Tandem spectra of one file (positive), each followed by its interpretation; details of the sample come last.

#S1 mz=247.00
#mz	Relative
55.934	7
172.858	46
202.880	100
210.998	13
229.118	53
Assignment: Likely inorganic or metal-containing ion. A better scan would help confirm this. It comes off at 1.9 min.

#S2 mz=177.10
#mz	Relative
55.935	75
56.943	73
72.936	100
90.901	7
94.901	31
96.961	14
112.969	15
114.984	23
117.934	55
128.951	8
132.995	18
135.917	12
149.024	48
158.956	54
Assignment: Likely inorganic or metal-containing ion. It comes off at 2.0 min.

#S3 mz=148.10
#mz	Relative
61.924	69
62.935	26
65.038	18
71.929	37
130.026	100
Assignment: Likely inorganic or metal-containing ion. A better scan would help confirm this. It comes off at 2.0 min.

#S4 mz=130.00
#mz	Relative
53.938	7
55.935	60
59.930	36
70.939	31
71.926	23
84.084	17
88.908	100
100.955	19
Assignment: Likely inorganic or metal-containing ion. It comes off at 2.0 min.

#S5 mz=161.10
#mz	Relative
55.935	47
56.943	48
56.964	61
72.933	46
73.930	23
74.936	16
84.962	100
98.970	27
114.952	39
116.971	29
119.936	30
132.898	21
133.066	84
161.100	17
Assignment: Likely inorganic or metal-containing ion. It comes off at 2.0 min.

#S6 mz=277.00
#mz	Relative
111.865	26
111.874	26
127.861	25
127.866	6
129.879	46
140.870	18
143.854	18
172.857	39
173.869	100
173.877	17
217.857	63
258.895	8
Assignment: Likely inorganic or metal-containing ion. It comes off at 1.9 min.

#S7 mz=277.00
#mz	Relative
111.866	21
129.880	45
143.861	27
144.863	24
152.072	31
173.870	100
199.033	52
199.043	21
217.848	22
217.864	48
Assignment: Likely inorganic or metal-containing ion. A better scan would help confirm this. It comes off at 2.0 min.

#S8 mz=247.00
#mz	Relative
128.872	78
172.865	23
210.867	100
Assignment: Likely inorganic or metal-containing ion. A better scan would help confirm this. It comes off at 1.9 min.

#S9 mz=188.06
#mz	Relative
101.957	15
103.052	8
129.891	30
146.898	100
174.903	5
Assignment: Likely inorganic or metal-containing ion. A better scan would help confirm this. It comes off at 1.9 min.

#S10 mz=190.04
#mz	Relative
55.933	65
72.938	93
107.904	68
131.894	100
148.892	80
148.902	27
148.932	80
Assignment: Likely inorganic or metal-containing ion. It comes off at 2.0 min.

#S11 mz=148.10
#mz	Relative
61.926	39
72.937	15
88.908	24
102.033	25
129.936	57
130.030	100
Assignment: Likely inorganic or metal-containing ion. A better scan would help confirm this. It comes off at 1.9 min.

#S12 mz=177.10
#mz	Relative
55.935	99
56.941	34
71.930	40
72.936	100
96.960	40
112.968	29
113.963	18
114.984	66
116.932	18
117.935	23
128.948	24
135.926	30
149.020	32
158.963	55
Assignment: Likely inorganic or metal-containing ion. It comes off at 1.9 min.

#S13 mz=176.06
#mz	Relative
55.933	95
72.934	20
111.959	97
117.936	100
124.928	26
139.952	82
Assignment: Likely inorganic or metal-containing ion. A better scan would help confirm this. It comes off at 1.9 min.

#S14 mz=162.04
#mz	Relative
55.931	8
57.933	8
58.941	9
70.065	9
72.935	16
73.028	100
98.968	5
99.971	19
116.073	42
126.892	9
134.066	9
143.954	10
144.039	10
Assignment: No formula scored well. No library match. It comes off at 1.9 min.

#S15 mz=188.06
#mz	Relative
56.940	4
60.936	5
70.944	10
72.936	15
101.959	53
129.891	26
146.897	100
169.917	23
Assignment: Likely inorganic or metal-containing ion. It comes off at 1.9 min.

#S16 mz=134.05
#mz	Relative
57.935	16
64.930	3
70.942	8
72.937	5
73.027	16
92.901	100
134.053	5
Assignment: Likely inorganic or metal-containing ion. A better scan would help confirm this. It comes off at 2.0 min.

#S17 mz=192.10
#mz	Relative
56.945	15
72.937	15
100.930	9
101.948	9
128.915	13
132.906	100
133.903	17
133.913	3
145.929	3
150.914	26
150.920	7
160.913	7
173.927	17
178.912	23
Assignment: Likely inorganic or metal-containing ion. It comes off at 1.9 min.

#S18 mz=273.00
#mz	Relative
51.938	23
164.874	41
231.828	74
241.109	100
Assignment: Likely inorganic or metal-containing ion. A better scan would help confirm this. It comes off at 1.9 min.

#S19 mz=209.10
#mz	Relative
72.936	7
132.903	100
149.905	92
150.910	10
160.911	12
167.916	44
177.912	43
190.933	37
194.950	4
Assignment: Likely inorganic or metal-containing ion. It comes off at 1.9 min.

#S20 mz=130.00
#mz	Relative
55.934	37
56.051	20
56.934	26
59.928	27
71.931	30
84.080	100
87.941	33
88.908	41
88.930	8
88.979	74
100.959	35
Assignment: Likely inorganic or metal-containing ion. It comes off at 1.9 min.

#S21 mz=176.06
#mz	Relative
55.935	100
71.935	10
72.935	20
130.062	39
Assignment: Likely inorganic or metal-containing ion. A better scan would help confirm this. It comes off at 1.9 min.

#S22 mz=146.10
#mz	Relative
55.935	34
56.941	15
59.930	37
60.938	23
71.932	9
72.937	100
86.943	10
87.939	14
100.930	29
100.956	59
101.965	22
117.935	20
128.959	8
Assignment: Likely inorganic or metal-containing ion. It comes off at 2.0 min.

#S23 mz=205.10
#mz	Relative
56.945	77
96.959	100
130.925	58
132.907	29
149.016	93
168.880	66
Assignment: Likely inorganic or metal-containing ion. A better scan would help confirm this. It comes off at 1.9 min.

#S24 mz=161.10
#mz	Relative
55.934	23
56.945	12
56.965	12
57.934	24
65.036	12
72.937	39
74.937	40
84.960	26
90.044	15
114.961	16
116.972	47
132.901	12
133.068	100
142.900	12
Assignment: Likely inorganic or metal-containing ion. A better scan would help confirm this. It comes off at 1.9 min.

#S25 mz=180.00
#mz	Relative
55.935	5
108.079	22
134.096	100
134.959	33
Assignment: Likely inorganic or metal-containing ion. A better scan would help confirm this. It comes off at 2.0 min.

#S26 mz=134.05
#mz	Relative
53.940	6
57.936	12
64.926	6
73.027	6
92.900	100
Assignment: Likely inorganic or metal-containing ion. A better scan would help confirm this. It comes off at 1.9 min.

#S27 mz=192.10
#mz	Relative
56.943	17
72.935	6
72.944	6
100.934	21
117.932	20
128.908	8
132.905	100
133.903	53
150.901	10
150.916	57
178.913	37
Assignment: Likely inorganic or metal-containing ion. It comes off at 2.0 min.

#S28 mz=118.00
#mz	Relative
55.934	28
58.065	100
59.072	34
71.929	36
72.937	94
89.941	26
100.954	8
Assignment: Likely inorganic or metal-containing ion. It comes off at 2.0 min.

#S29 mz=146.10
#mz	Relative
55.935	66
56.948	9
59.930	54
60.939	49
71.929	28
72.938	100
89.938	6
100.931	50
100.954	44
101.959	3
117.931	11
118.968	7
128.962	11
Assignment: Likely inorganic or metal-containing ion. It comes off at 1.9 min.

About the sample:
Acquired on: ABI Sciex 5600 TripleTOF
Run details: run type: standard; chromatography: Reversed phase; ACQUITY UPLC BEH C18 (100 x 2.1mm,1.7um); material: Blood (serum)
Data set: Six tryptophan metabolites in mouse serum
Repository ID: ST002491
